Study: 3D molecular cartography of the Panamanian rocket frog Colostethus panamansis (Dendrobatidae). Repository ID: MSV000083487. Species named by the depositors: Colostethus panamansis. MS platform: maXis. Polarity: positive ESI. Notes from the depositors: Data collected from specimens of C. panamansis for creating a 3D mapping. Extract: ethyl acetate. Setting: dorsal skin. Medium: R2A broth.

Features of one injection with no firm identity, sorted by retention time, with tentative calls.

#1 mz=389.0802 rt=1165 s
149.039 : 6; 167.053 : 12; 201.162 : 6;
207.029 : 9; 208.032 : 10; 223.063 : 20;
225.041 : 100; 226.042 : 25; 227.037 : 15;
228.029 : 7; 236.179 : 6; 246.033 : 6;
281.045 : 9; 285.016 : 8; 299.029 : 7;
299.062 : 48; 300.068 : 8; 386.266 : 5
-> Reads as siloxane background ion. (p = 0.95)

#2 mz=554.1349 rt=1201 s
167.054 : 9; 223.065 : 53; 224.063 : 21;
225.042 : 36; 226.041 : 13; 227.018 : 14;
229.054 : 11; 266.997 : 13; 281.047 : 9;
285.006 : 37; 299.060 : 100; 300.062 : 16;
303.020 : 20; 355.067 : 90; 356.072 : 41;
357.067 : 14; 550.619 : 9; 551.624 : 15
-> Reads as siloxane background ion. (p = 0.95)

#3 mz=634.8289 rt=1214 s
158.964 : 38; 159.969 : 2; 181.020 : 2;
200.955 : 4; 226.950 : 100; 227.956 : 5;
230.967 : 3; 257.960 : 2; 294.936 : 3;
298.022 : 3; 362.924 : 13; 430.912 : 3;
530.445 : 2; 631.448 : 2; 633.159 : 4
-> Reads as inorganic or metal-containing ion. (p = 0.80)

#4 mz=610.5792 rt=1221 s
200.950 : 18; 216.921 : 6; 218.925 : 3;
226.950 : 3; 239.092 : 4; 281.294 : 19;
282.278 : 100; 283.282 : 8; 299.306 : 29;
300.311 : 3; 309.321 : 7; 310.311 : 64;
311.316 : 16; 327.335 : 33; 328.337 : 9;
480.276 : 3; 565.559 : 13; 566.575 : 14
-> A weak lead: Cer 38:1;O3, C38H75NO4, [M+H]+. (p = 0.68).
Peak formulas, by exact mass: 282.278 C18H36NO+; 310.311 C20H40NO+; 565.559 C37H73O3+ (CH3NO lost)

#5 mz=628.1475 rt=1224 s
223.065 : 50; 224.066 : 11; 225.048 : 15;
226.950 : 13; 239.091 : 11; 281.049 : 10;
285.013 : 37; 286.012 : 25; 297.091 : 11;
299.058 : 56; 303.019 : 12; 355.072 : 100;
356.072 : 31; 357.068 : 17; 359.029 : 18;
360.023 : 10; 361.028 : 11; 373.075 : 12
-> Reads as siloxane background ion. (p = 0.95)

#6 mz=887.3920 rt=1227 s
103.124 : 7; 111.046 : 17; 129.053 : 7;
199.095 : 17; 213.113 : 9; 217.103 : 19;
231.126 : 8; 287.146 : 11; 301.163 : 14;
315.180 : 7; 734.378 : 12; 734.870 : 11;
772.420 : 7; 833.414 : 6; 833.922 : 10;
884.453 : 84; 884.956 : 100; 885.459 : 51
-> By mass alone: 111.046 C6H7O2+, 103.124 C5H15N2+.
